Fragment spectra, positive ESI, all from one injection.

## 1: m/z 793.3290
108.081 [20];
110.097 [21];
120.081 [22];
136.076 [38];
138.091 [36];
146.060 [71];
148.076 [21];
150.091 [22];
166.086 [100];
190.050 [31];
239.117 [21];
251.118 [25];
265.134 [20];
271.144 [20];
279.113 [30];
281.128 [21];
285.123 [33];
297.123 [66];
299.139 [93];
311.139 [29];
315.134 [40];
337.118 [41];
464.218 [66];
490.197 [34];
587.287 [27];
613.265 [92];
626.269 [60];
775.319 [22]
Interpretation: Tentatively Bn-NCC-2, C=CC1=C(C)C(Cc2[nH]c(C3c4[nH]c(Cc5[nH]c(C=O)c(C)c5CCOC5OC(CO)C(O)C(O)C5O)c(C)c4C(=O)C3C(=O)O)c(CCC(=O)O)c2C)NC1=O or a related isomer (C40H48N4O13, [M+H]+). Class: Tetrapyrroles and derivatives. CE 27.5.
Annotated peaks: 775.319 C40H47N4O12+; 626.269 C29H42N2O13+•; 613.265 C33H41O11+; 490.197 C24H30N2O9+•; 464.218 C26H30N3O5+; 337.118 C19H17N2O4+; 315.134 C17H19N2O4+; 299.139 C17H19N2O3+; 297.123 C17H17N2O3+; 285.123 C16H17N2O3+; 279.113 C17H15N2O2+; 271.144 C16H19N2O2+; 265.134 C17H17N2O+; 251.118 C16H15N2O+; 190.050 C10H8NO3+; 166.086 C9H12NO2+; 150.091 C9H12NO+; 148.076 C9H10NO+; 146.060 C9H8NO+; 138.091 C8H12NO+; 136.076 C8H10NO+; 120.081 C8H10N+; 110.097 C7H12N+; 108.081 C7H10N+
Ranked candidates for C40H48N4O13 [M+H]+: Bn-NCC-2, C=CC1=C(C)C(Cc2[nH]c(C3c4[nH]c(Cc5[nH]c(C=O)c(C)c5CCOC5OC(CO)C(O)C(O)C5O)c(C)c4C(=O)C3C(=O)O)c(CCC(=O)O)c2C)NC1=O: 22%; other: 78%

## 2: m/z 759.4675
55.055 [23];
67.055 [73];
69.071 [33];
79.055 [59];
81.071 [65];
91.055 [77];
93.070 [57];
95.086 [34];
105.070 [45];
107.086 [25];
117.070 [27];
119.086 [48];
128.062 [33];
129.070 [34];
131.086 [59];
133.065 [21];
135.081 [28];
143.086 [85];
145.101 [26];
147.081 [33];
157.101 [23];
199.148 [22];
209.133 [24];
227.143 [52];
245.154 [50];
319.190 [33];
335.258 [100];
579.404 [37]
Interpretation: Losses from the precursor: C6H12O6 to 579.404. Low-mass fragments fit 157.101 C12H13+, 145.101 C11H13+, 143.086 C11H11+, 135.081 C9H11O+, 131.086 C10H11+, 129.070 C10H9+, 119.086 C9H11+, 117.070 C9H9+, 107.086 C8H11+, 105.070 C8H9+, 95.086 C7H11+, 93.070 C7H9+, 91.055 C7H7+. Commonly read as 91.055 (benzyl or tropylium), though other structures fit. Formula: undetermined. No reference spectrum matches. CE 27.5.

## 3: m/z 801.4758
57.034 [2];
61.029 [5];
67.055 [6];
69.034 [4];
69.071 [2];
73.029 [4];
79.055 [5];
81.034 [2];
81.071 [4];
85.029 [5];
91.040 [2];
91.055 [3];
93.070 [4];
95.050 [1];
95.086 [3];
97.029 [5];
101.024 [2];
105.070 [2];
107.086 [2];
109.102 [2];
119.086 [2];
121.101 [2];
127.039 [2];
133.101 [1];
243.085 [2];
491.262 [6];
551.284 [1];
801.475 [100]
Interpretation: Best ion formula, uncertain: C43H70NaO12+. CE 27.5.
Annotated peaks: 801.475 C43H70NaO12+ (precursor); 551.284 C27H44NaO10+; 491.262 C25H40NaO8+; 243.085 C9H16NaO6+; 133.101 C10H13+; 127.039 C6H7O3+; 121.101 C9H13+; 119.086 C9H11+; 109.102 C8H13+; 107.086 C8H11+; 105.070 C8H9+; 101.024 C4H5O3+; 97.029 C5H5O2+; 95.086 C7H11+; 95.050 C6H7O+; 93.070 C7H9+; 91.055 C7H7+; 91.040 C3H7O3+; 85.029 C4H5O2+; 81.071 C6H9+; 81.034 C5H5O+; 79.055 C6H7+; 73.029 C3H5O2+; 69.071 C5H9+; 69.034 C4H5O+; 67.055 C5H7+; 61.029 C2H5O2+; 57.034 C3H5O+

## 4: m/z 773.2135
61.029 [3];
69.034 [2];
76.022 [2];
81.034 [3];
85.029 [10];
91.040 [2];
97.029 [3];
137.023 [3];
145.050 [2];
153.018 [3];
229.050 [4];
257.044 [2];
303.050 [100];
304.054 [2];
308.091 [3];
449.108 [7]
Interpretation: C33H41O21+; most likely C33H40O21 as [M+H]+. No structure assigned. Class: Flavonoids. CE 27.5.
Annotated peaks: 449.108 C21H21O11+; 303.050 C15H11O7+; 85.029 C4H5O2+
Ranked candidates for C33H40O21 [M+H]+: CC1OC(OC2C(Oc3c(-c4ccc(O)c(O)c4)oc4cc(OC5OC(CO)C(O)C(O)C5O)cc(O)c4c3=O)OC(CO)C(O)C2O)C(O)C(O)C1O: 8%; CC1OC(OCC2OC(Oc3c(-c4ccc(O)cc4)oc4cc(O)c(OC5OC(CO)C(O)C(O)C5O)c(O)c4c3=O)C(O)C(O)C2O)C(O)C(O)C1O: 4%; CC1OC(OCC2OC(Oc3cc(O)c4c(=O)c(OC5OC(CO)C(O)C(O)C5O)c(-c5ccc(O)c(O)c5)oc4c3)C(O)C(O)C2O)C(O)C(O)C1O: 3%; other: 85%

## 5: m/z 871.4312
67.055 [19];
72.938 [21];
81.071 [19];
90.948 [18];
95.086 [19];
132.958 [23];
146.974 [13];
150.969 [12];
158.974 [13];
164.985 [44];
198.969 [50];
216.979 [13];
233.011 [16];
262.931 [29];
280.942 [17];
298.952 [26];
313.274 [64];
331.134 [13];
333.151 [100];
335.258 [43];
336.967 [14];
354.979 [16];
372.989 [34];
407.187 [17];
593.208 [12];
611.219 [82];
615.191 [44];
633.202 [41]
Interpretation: Low-mass fragments fit 95.086 C7H11+. Formula: undetermined. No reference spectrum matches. CE 27.5.

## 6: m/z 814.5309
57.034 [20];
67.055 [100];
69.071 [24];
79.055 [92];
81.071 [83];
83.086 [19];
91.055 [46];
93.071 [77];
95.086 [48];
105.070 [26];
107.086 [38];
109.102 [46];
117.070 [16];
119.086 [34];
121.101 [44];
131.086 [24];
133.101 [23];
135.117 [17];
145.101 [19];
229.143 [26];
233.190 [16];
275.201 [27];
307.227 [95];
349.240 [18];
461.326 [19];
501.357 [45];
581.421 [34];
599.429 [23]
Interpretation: Low-mass fragments fit 145.101 C11H13+, 135.117 C10H15+, 133.101 C10H13+, 131.086 C10H11+, 121.101 C9H13+, 119.086 C9H11+, 117.070 C9H9+, 109.102 C8H13+, 107.086 C8H11+, 105.070 C8H9+, 95.086 C7H11+, 93.071 C7H9+, 91.055 C7H7+, 83.086 C6H11+. Commonly read as 91.055 (benzyl or tropylium), though other structures fit. Formula: undetermined. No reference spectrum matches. CE 27.5.

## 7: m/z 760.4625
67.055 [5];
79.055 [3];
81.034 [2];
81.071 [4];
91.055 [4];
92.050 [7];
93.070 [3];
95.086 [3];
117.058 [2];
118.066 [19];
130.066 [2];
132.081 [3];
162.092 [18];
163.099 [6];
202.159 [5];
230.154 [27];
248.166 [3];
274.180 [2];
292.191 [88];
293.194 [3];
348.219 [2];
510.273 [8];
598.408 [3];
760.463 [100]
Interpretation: Low-mass fragments fit 118.066 C8H8N+, 92.050 C6H6N+. Formula: undetermined. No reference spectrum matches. CE 27.5.

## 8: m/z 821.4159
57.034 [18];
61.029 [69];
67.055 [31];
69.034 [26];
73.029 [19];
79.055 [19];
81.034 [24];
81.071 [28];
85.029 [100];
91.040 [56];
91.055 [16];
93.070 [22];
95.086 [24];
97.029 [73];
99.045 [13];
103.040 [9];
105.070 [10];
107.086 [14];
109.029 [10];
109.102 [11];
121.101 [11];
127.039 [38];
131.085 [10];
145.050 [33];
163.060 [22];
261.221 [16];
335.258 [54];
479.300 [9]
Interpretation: Best ion formula, uncertain: C39H65O18+. CE 27.5.
Annotated peaks: 479.300 C27H43O7+; 261.221 C18H29O+; 163.060 C6H11O5+; 145.050 C6H9O4+; 131.085 C10H11+; 127.039 C6H7O3+; 121.101 C9H13+; 109.102 C8H13+; 109.029 C6H5O2+; 107.086 C8H11+; 105.070 C8H9+; 103.040 C4H7O3+; 99.045 C5H7O2+; 97.029 C5H5O2+; 95.086 C7H11+; 93.070 C7H9+; 91.055 C7H7+; 91.040 C3H7O3+; 85.029 C4H5O2+; 81.071 C6H9+; 81.034 C5H5O+; 79.055 C6H7+; 73.029 C3H5O2+; 69.034 C4H5O+; 67.055 C5H7+; 61.029 C2H5O2+; 57.034 C3H5O+

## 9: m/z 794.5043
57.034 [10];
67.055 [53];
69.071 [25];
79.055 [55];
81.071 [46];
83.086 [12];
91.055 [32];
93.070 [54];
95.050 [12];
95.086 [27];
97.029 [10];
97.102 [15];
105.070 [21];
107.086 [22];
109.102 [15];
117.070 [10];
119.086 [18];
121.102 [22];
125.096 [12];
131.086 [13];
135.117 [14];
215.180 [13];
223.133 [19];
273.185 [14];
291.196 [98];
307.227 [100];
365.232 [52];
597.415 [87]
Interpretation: C43H72NO12+; most likely C43H68O12 as [M+NH4]+. No structure assigned. CE 27.5.
Annotated peaks: 597.415 C37H57O6+; 365.232 C21H33O5+; 307.227 C19H31O3+; 291.196 C18H27O3+; 273.185 C18H25O2+; 223.133 C13H19O3+; 215.180 C16H23+; 135.117 C10H15+; 131.086 C10H11+; 125.096 C8H13O+; 121.102 C9H13+; 119.086 C9H11+; 117.070 C9H9+; 109.102 C8H13+; 107.086 C8H11+; 105.070 C8H9+; 97.102 C7H13+; 97.029 C5H5O2+; 95.086 C7H11+; 95.050 C6H7O+; 93.070 C7H9+; 91.055 C7H7+; 83.086 C6H11+; 81.071 C6H9+; 79.055 C6H7+; 69.071 C5H9+; 67.055 C5H7+; 57.034 C3H5O+

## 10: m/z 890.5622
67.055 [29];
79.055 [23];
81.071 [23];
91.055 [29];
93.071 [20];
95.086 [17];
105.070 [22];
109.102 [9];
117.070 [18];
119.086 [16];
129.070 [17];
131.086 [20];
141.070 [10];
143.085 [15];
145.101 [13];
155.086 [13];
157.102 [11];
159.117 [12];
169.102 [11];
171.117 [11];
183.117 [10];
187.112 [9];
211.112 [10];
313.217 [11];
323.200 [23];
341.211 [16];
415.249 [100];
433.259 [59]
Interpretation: Low-mass fragments fit 171.117 C13H15+, 169.102 C13H13+, 159.117 C12H15+, 157.102 C12H13+, 155.086 C12H11+, 143.085 C11H11+, 141.070 C11H9+, 131.086 C10H11+, 129.070 C10H9+, 119.086 C9H11+, 117.070 C9H9+, 109.102 C8H13+, 105.070 C8H9+, 95.086 C7H11+, 91.055 C7H7+, 79.055 C6H7+. Commonly read as 91.055 (benzyl or tropylium), though other structures fit. Formula: undetermined. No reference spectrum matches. CE 27.5.

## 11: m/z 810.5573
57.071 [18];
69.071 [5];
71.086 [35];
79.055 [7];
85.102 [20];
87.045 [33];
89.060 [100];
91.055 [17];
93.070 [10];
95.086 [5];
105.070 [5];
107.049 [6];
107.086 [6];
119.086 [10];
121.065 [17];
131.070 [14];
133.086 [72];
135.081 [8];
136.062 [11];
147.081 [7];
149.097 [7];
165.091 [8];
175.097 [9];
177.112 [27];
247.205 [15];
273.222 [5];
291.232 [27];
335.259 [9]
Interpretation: Tentatively CCCCCCCCCc1ccc(OCCOCCOCCOCCOCCOCCOCCOCCOCCOCCOCCOCCOCCO)cc1 or a related isomer (C41H76O14, [M+NH4]+). CE 27.5.
Annotated peaks: 335.259 C21H35O3+; 291.232 C19H31O2+; 273.222 C19H29O+; 247.205 C17H27O+; 177.112 C8H17O4+; 175.097 C8H15O4+; 165.091 C10H13O2+; 149.097 C10H13O+; 147.081 C10H11O+; 135.081 C9H11O+; 133.086 C6H13O3+; 131.070 C6H11O3+; 121.065 C8H9O+; 119.086 C9H11+; 107.086 C8H11+; 107.049 C7H7O+; 105.070 C8H9+; 95.086 C7H11+; 93.070 C7H9+; 91.055 C7H7+; 89.060 C4H9O2+; 87.045 C4H7O2+; 85.102 C6H13+; 79.055 C6H7+; 71.086 C5H11+; 69.071 C5H9+; 57.071 C4H9+
Ranked candidates for C41H76O14 [M+NH4]+: CCCCCCCCCc1ccc(OCCOCCOCCOCCOCCOCCOCCOCCOCCOCCOCCOCCOCCO)cc1: 23%; CCCCCCC(C)(C)c1ccc(OCCOCCOCCOCCOCCOCCOCCOCCOCCOCCOCCOCCOCCO)cc1: 5%; CCC(C)CCC(CC)c1ccc(OCCOCCOCCOCCOCCOCCOCCOCCOCCOCCOCCOCCOCCO)cc1: 5%; CCCCCC(C)(CC)c1ccc(OCCOCCOCCOCCOCCOCCOCCOCCOCCOCCOCCOCCOCCO)cc1: 3%; other: 64%

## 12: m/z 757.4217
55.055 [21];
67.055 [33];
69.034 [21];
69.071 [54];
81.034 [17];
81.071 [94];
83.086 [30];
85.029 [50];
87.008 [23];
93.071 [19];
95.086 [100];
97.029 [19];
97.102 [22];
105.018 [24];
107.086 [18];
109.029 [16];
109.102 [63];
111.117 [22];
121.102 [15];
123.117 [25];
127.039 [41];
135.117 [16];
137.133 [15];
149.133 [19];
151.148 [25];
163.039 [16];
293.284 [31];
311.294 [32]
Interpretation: Low-mass fragments fit 151.148 C11H19+, 149.133 C11H17+, 137.133 C10H17+, 135.117 C10H15+, 127.039 C6H7O3+, 123.117 C9H15+, 121.102 C9H13+, 111.117 C8H15+, 109.102 C8H13+, 109.029 C6H5O2+, 107.086 C8H11+, 105.018 C3H5O4+, 97.102 C7H13+, 97.029 C5H5O2+, 95.086 C7H11+, 93.071 C7H9+, 85.029 C4H5O2+, 81.034 C5H5O+. Formula: undetermined. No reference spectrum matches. CE 27.5.

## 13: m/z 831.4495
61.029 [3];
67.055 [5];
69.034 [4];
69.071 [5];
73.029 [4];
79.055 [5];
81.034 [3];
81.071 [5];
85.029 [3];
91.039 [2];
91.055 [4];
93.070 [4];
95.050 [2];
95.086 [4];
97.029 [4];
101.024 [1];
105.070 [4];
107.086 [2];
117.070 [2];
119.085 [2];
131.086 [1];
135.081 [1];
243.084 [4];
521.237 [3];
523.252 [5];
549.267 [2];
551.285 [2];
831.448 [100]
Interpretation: Low-mass fragments fit 135.081 C9H11O+, 131.086 C10H11+, 119.085 C9H11+, 117.070 C9H9+, 107.086 C8H11+, 105.070 C8H9+, 97.029 C5H5O2+, 95.086 C7H11+, 95.050 C6H7O+, 93.070 C7H9+, 91.055 C7H7+, 91.039 C3H7O3+, 85.029 C4H5O2+. Commonly read as 91.055 (benzyl or tropylium), though other structures fit. Formula: undetermined. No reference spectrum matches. CE 27.5.

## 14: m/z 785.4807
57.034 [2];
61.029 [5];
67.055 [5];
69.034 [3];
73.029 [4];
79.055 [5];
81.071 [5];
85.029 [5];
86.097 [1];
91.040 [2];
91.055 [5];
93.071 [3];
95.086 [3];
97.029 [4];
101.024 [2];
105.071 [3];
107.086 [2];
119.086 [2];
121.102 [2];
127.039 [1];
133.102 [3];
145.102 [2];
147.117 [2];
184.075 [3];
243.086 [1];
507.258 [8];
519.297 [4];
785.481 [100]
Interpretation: Low-mass fragments fit 147.117 C11H15+, 145.102 C11H13+, 133.102 C10H13+, 127.039 C6H7O3+, 121.102 C9H13+, 119.086 C9H11+, 107.086 C8H11+, 105.071 C8H9+, 101.024 C4H5O3+, 97.029 C5H5O2+, 95.086 C7H11+, 93.071 C7H9+, 91.055 C7H7+, 91.040 C3H7O3+, 86.097 C5H12N+, 81.071 C6H9+, 79.055 C6H7+. Commonly read as 91.055 (benzyl or tropylium), though other structures fit. Formula: undetermined. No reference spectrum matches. CE 27.5.

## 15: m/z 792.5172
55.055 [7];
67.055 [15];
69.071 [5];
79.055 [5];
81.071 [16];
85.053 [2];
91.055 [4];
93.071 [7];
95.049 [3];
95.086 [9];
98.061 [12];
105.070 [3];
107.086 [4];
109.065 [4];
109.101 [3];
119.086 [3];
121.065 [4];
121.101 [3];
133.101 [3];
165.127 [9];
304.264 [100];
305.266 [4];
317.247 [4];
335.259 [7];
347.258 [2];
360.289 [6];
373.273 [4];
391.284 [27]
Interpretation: Tentatively CCC=CCC=CCC=CCCCCCCCC(=O)NCCOP(=O)(O)OCC(COC(=O)CC)OC(=O)CCCCC=CCC=CCC=CCCCCC or a related isomer (C44H74NO9P, [M+H]+). CE 27.5.
Annotated peaks: 335.259 C21H35O3+; 317.247 C21H33O2+; 304.264 C20H34NO+; 165.127 C11H17O+; 109.065 C7H9O+; 107.086 C8H11+; 98.061 C5H8NO+; 95.086 C7H11+; 93.071 C7H9+; 81.071 C6H9+; 79.055 C6H7+; 69.071 C5H9+; 67.055 C5H7+; 55.055 C4H7+

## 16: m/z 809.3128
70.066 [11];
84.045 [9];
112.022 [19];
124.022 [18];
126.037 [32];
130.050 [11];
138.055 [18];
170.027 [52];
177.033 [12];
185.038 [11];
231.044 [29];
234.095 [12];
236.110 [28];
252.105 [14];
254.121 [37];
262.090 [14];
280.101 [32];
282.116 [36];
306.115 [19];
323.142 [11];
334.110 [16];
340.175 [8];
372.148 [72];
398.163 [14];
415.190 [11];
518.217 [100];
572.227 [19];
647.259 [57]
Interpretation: Low-mass fragments fit 138.055 C7H8NO2+, 130.050 C5H8NO3+. Formula: undetermined. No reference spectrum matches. CE 27.5.

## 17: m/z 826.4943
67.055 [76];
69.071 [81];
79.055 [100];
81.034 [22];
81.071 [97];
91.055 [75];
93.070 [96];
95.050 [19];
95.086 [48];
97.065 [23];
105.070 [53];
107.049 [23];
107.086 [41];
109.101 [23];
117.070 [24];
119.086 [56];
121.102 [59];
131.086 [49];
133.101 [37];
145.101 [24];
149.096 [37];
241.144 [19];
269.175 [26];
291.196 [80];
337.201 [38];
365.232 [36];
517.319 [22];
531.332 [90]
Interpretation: C43H72NO14+; most likely C43H68O14 as [M+NH4]+. No structure assigned. CE 27.5.
Annotated peaks: 531.332 C31H47O7+; 517.319 C30H45O7+; 365.232 C21H33O5+; 291.196 C18H27O3+; 269.175 C15H25O4+; 241.144 C13H21O4+; 149.096 C10H13O+; 145.101 C11H13+; 133.101 C10H13+; 131.086 C10H11+; 121.102 C9H13+; 119.086 C9H11+; 117.070 C9H9+; 109.101 C8H13+; 107.086 C8H11+; 107.049 C7H7O+; 105.070 C8H9+; 97.065 C6H9O+; 95.086 C7H11+; 95.050 C6H7O+; 93.070 C7H9+; 91.055 C7H7+; 81.071 C6H9+; 81.034 C5H5O+; 79.055 C6H7+; 69.071 C5H9+; 67.055 C5H7+

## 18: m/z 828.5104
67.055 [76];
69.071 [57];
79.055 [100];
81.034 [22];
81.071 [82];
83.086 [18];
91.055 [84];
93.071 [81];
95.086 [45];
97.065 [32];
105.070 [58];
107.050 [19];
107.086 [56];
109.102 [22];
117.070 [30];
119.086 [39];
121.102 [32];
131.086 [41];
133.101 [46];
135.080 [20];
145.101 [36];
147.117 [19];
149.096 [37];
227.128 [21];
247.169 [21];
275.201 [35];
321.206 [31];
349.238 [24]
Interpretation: Low-mass fragments fit 149.096 C10H13O+, 147.117 C11H15+, 145.101 C11H13+, 135.080 C9H11O+, 133.101 C10H13+, 131.086 C10H11+, 121.102 C9H13+, 119.086 C9H11+, 117.070 C9H9+, 109.102 C8H13+, 107.086 C8H11+, 107.050 C7H7O+, 105.070 C8H9+, 97.065 C6H9O+, 95.086 C7H11+, 93.071 C7H9+, 91.055 C7H7+, 83.086 C6H11+, 81.034 C5H5O+. Commonly read as 91.055 (benzyl or tropylium), though other structures fit. Formula: undetermined. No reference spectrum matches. CE 27.5.

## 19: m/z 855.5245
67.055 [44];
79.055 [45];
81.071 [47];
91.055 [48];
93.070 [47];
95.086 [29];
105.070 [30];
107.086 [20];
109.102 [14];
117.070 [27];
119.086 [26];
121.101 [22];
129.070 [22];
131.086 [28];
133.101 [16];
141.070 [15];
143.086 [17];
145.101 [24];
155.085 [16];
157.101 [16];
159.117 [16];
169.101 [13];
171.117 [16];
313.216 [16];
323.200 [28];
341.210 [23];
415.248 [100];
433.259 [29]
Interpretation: Low-mass fragments fit 171.117 C13H15+, 159.117 C12H15+, 157.101 C12H13+, 145.101 C11H13+, 143.086 C11H11+, 133.101 C10H13+, 131.086 C10H11+, 129.070 C10H9+, 121.101 C9H13+, 119.086 C9H11+, 117.070 C9H9+, 109.102 C8H13+, 107.086 C8H11+, 105.070 C8H9+, 95.086 C7H11+, 93.070 C7H9+, 91.055 C7H7+, 81.071 C6H9+. Commonly read as 91.055 (benzyl or tropylium), though other structures fit. Formula: undetermined. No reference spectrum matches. CE 27.5.

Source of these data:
Source given for the study: Raphanus sativus
MS platform: Q Exactive
Project: Reference metabolome of Raphanus sativus, several tissues, redundant spectra removed
